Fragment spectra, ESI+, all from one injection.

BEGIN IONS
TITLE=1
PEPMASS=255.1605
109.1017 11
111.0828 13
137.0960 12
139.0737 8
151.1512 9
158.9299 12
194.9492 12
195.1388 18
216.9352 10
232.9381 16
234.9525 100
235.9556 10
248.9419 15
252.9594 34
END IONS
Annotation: Tentative composition C14H23O4+. This scan alone may not settle the call. Some main peaks are unassigned, so the spectrum may be mixed. It comes off at 5.0 min.

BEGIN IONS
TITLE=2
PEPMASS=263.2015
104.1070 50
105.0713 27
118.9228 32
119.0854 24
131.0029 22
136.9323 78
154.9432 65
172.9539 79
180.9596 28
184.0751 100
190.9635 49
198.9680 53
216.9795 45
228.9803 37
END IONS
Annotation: No confident formula. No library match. It comes off at 6.0 min.

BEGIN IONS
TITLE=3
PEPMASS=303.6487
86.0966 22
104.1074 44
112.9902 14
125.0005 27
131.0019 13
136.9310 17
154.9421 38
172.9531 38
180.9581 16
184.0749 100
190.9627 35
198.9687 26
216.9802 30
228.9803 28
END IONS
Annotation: No confident formula. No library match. It comes off at 6.3 min.

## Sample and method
Organism: Mus musculus
Acquired on: impact
Preparation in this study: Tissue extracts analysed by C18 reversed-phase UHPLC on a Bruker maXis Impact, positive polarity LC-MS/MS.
Sample: treatment: GBS colonization; method: C18 RP-UHPLC positive maXis Impact; material: vagina
